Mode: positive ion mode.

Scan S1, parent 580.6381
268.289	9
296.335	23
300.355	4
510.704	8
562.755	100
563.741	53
Reads as inorganic or metal-containing ion. (p = 0.80). Retention 74.1 min.

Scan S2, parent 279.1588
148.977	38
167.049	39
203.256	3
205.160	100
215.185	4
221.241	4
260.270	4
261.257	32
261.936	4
Composition C16H23O4+; not identified further. A better scan would help confirm this. Much of the strong signal is not assigned to this ion. Retention 73.1 min.

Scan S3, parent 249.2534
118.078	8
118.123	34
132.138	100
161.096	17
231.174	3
Low-mass fragments fit 132.138 C7H18NO+, 118.123 C6H16NO+. Retention 74.8 min.

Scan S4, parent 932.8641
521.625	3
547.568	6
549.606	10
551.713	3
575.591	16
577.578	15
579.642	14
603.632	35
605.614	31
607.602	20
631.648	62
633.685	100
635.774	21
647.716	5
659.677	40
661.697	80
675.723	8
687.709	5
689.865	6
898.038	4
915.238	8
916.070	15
Best ion formula, uncertain: C59H114NO6+. Retention 72.7 min.

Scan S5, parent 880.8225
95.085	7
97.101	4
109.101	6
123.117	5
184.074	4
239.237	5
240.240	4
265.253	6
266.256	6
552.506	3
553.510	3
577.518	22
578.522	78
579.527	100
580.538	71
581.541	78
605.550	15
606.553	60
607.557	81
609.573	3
Composition C55H108NO6+; not identified further. What was isolated is the M+2 isotope of that ion. Retention 71.9 min.

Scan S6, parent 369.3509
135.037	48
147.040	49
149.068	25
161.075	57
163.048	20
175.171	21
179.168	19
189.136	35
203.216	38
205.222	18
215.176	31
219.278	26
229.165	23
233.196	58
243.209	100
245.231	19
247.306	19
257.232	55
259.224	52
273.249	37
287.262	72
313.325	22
Best ion formula, uncertain: C27H45+. Much of the strong signal is not assigned to this ion. Retention 74.4 min.

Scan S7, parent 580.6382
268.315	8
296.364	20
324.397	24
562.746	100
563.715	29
Reads as inorganic or metal-containing ion. A better scan would help confirm this. (p = 0.78). Retention 71.8 min.

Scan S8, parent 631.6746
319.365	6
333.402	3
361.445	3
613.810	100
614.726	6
Composition C44H87O+; not identified further. A better scan would help confirm this. Much of the strong signal is not assigned to this ion. Retention 73.7 min.

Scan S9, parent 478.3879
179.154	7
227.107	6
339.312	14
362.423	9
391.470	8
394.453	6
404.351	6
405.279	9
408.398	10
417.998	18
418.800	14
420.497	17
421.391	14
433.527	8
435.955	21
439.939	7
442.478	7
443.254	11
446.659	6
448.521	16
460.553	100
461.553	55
Best ion formula, uncertain: C29H52NO4+. A better scan would help confirm this. Much of the strong signal is not assigned to this ion. Retention 71.9 min.

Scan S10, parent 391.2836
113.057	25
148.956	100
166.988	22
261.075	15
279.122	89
Best ion formula, uncertain: C24H39O4+. Much of the strong signal is not assigned to this ion. Retention 72.1 min.

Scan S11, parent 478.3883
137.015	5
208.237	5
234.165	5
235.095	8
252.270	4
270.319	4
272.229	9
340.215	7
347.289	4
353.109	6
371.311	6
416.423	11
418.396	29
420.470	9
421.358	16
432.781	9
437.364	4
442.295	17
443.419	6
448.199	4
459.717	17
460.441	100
Best ion formula, uncertain: C29H52NO4+. A better scan would help confirm this. Much of the strong signal is not assigned to this ion. Retention 73.4 min.

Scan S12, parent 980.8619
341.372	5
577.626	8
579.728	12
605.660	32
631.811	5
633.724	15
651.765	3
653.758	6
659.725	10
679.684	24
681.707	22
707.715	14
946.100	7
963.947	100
Best ion formula, uncertain: C63H114NO6+. Retention 71.9 min.

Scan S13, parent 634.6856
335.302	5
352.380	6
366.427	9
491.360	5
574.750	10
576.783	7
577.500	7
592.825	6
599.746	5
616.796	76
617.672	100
Reads as inorganic or metal-containing ion. (p = 0.65). Retention 71.9 min.

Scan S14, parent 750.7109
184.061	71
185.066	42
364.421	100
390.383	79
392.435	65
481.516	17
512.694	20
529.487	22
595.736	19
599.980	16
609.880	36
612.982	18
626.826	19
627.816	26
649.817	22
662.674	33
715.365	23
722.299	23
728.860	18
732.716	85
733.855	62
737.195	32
Best ion formula, uncertain: C51H92NO2+. A better scan would help confirm this. Retention 74.9 min.

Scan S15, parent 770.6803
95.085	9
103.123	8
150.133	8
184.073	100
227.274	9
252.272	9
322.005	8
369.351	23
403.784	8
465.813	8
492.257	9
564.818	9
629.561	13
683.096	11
Low-mass fragments fit 103.123 C5H15N2+, 95.085 C7H11+. Retention 73.0 min.

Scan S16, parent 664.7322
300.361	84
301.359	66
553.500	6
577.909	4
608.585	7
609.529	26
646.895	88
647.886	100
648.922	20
Reads as inorganic or metal-containing ion. (p = 0.65). Retention 74.8 min.

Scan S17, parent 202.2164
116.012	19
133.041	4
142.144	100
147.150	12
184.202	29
Best ion formula, uncertain: C12H28NO+. Much of the strong signal is not assigned to this ion. Retention 74.9 min.

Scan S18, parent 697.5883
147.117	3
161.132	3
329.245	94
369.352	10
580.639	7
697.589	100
Ion C47H78NaO2+, likely [M+Na]+ of C47H78O2; structure open. Likely class: Steroids and steroid derivatives. (p = 0.95). Retention 72.6 min.
Peak assignments: 697.589 C47H78NaO2+ (precursor); 369.352 C27H45+; 329.245 C20H34NaO2+

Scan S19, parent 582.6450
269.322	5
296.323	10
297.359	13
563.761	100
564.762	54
Reads as inorganic or metal-containing ion. (p = 0.65). Retention 72.0 min.

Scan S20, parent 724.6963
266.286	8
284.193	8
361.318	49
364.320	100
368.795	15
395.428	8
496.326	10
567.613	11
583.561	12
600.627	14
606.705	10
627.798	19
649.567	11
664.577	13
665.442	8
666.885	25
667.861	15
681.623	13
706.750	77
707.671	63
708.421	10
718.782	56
Composition C49H90NO2+; not identified further. Retention 74.9 min.

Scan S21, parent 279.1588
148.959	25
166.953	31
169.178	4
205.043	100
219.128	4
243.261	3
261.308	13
Composition C16H23O4+; not identified further. A better scan would help confirm this. Much of the strong signal is not assigned to this ion. Retention 74.2 min.

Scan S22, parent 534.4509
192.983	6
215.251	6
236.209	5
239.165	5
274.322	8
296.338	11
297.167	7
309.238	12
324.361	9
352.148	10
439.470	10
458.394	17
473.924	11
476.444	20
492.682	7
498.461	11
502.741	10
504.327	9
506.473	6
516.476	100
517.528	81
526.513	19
Best ion formula, uncertain: C33H60NO4+. Retention 75.0 min.

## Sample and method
Source: Homo sapiens
Instrument: LTQ Orbitrap Velos
Material: primary lung fibroblasts
Method: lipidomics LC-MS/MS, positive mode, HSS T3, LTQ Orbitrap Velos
Treatment: mock infection (no virus)
Time: 12 h
Title: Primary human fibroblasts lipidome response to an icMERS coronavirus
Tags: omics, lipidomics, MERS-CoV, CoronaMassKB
